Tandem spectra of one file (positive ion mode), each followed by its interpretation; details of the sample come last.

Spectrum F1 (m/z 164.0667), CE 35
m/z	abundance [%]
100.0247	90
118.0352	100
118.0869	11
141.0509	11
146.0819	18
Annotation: Probably not a sample metabolite as such: magnesium adduct ion, MgC6H10N3O+. Eluted at 14.0 min.

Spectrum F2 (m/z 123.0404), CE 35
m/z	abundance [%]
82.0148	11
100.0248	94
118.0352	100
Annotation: Probably not a sample metabolite as such: magnesium adduct ion, MgC4H7N2O+. Eluted at 14.1 min.

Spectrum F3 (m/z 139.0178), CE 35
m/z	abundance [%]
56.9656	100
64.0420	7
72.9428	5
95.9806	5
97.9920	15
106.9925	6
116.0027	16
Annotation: Probably not a sample metabolite as such: calcium adduct ion, CaC4H7N2O+. A better scan would help confirm this. Eluted at 14.5 min.

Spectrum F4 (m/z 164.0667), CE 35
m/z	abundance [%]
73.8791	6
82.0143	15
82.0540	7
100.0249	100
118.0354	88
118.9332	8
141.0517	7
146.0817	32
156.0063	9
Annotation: Probably not a sample metabolite as such: magnesium adduct ion, MgC6H10N3O+. Eluted at 14.4 min.

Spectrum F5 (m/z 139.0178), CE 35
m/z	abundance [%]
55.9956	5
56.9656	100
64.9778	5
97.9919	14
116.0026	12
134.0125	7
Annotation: Probably not a sample metabolite as such: calcium adduct ion, CaC4H7N2O+. A better scan would help confirm this. Eluted at 14.1 min.

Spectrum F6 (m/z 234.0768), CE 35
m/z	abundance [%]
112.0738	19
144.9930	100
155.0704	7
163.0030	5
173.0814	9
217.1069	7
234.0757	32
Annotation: Tentatively C[N+](C)(CCO)CCCS(=O)(=O)[O-] (C7H17NO4S, [M+Na]+). Class: Organic sulfonic acids and derivatives. Eluted at 14.4 min.
Structure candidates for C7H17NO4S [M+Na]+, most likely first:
C[N+](C)(CCO)CCCS(=O)(=O)[O-]: 0.58
not listed: 0.42
Annotated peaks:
234.0757 = C7H17NNaO4S+ precursor
163.0030 = C3H8NaO4S+ (loss of C4H9N)
144.9930 = C3H6NaO3S+ (loss of C4H11NO)
112.0738 = C4H11NNaO+

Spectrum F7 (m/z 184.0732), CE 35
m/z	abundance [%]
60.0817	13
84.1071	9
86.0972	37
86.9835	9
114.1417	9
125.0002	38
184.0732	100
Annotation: Ion formula C5H15NO4P+; adduct and structure open. A better scan would help confirm this. Eluted at 14.3 min.
Annotated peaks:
184.0732 = C5H15NO4P+ precursor
125.0002 = C2H6O4P+ (loss of C3H9N)
86.0972 = C5H12N+ (loss of H3PO4)
60.0817 = C3H10N+

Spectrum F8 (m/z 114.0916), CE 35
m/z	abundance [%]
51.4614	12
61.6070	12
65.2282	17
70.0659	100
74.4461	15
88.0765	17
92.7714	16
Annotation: Likely formula C6H11NO ([M+H]+, ion C6H12NO+). The spectrum may be mixed. Eluted at 14.3 min.
Structure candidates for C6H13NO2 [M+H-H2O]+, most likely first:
4-(2-Hydroxyethyl)morpholine, OCCN1CCOCC1: 0.16
not listed: 0.84
Annotated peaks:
88.0765 = C4H10NO+ (loss of C2H2)
70.0659 = C4H8N+ (loss of C2H4O)

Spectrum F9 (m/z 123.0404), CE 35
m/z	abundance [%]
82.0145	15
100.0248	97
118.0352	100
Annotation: Probably not a sample metabolite as such: magnesium adduct ion, MgC4H7N2O+. Eluted at 14.5 min.

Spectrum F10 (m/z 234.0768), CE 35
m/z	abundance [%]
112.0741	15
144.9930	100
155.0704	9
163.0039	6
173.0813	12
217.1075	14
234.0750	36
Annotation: Tentatively C[N+](C)(CCO)CCCS(=O)(=O)[O-] (C7H17NO4S, [M+Na]+). Class: Organic sulfonic acids and derivatives. Eluted at 13.9 min.
Structure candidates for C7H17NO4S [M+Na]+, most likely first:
C[N+](C)(CCO)CCCS(=O)(=O)[O-]: 0.59
not listed: 0.41
Annotated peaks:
234.0750 = C7H17NNaO4S+ precursor
163.0039 = C3H8NaO4S+ (loss of C4H9N)
144.9930 = C3H6NaO3S+ (loss of C4H11NO)
112.0741 = C4H11NNaO+

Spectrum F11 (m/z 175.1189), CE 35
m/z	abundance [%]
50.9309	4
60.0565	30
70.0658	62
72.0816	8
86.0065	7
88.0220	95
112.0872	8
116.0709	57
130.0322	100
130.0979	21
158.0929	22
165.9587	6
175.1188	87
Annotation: Likely Arginine, NC(N)=NCCCC(N)C(=O)O (C6H14N4O2, [M+H]+). Eluted at 14.2 min.

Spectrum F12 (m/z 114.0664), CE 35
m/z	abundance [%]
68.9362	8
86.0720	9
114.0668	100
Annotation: Likely formula C4H7N3O ([M+H]+, ion C4H8N3O+). A better scan would help confirm this. The spectrum may be mixed. Eluted at 14.5 min.
Structure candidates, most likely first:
Creatinine, CN1CC(=O)NC1=N as [M+H]+: 0.30
Creatine, CN(CC(=O)O)C(=N)N as [M+H-H2O]+: 0.04
not listed: 0.66
Annotated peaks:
114.0668 = C4H8N3O+ precursor
86.0720 = C3H8N3+ (loss of CO)

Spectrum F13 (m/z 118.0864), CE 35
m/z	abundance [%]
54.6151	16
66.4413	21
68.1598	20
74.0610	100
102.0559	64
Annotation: Ion formula C5H12NO2+; adduct and structure open. A better scan would help confirm this. Eluted at 14.2 min.
Annotated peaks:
102.0559 = C4H8NO2+ (loss of CH4)
74.0610 = C3H8NO+ (loss of C2H4O)

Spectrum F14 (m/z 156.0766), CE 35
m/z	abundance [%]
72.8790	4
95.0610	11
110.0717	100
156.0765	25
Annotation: Likely formula C6H9N3O2 ([M+H]+, ion C6H10N3O2+). Eluted at 14.2 min.
Annotated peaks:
156.0765 = C6H10N3O2+ precursor
110.0717 = C5H8N3+ (loss of CH2O2)
95.0610 = C5H7N2+ (loss of CH3NO2)

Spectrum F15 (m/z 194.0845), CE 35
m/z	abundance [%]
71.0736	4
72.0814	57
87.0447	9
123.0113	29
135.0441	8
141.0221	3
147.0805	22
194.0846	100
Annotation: Tentative composition C7H16NO3S+. Eluted at 14.4 min.
Annotated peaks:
194.0846 = C7H16NO3S+ precursor
123.0113 = C3H7O3S+ (loss of C4H9N)
87.0447 = C4H7O2+
72.0814 = C4H10N+

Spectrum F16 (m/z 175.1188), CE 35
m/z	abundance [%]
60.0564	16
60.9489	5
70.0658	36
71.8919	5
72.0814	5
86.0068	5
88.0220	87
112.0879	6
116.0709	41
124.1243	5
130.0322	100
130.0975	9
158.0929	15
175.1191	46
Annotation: Likely Arginine, NC(N)=NCCCC(N)C(=O)O (C6H14N4O2, [M+H]+). Some main peaks are unassigned, so the spectrum may be mixed. Eluted at 14.6 min.

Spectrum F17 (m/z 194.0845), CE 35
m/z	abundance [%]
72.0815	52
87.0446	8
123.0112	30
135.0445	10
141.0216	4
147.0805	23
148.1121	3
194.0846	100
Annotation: Likely formula C7H17NO4S ([M+H-H2O]+, ion C7H16NO3S+). A better scan would help confirm this. Eluted at 14.0 min.
Structure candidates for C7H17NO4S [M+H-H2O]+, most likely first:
3-[2-hydroxypropyl(methyl)amino]propane-1-sulfonic acid, CC(O)CN(C)CCCS(=O)(=O)O: 0.32
not listed: 0.68
Annotated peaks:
194.0846 = C7H16NO3S+ precursor
123.0112 = C3H7O3S+ (loss of C4H9N)
87.0446 = C4H7O2+
72.0815 = C4H10N+

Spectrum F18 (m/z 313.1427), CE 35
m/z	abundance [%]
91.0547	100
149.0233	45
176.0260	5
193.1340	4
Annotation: [M+H]+ of C19H20O4; probably Benzyl butyl phthalate, CCCCOC(=O)c1ccccc1C(=O)OCc1ccccc1 or a near isomer. Class: Benzene and substituted derivatives. Eluted at 14.1 min.
Structure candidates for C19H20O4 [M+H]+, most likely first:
Benzyl butyl phthalate, CCCCOC(=O)c1ccccc1C(=O)OCc1ccccc1: 0.85
not listed: 0.15
Annotated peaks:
149.0233 = C8H5O3+
91.0547 = C7H7+

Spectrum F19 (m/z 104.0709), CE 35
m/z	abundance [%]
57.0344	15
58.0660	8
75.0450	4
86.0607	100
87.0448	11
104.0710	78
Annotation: Tentatively 3-aminoisobutanoic acid, CC(CN)C(=O)O (C4H9NO2, [M+H]+). Eluted at 14.3 min.
Structure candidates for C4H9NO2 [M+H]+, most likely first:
3-aminoisobutanoic acid, CC(CN)C(=O)O: 0.62
not listed: 0.38
Annotated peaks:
104.0710 = C4H10NO2+ precursor
87.0448 = C4H7O2+ (loss of NH3)
86.0607 = C4H8NO+ (loss of H2O)
75.0450 = C3H7O2+ (loss of CH3N)
58.0660 = C3H8N+ (loss of CH2O2)
57.0344 = C3H5O+ (loss of CH5NO)

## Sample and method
Species: Mus musculus
Instrument: Thermo Q Exactive Orbitrap
Treatment: 13C-glucose infusion of dam for 3 hours
Time: embryonic day 18
Health: diabetic pregnancy (hyperglycemic)
Material: fetal brain
Genotype: Akita diabetic dam
Sample: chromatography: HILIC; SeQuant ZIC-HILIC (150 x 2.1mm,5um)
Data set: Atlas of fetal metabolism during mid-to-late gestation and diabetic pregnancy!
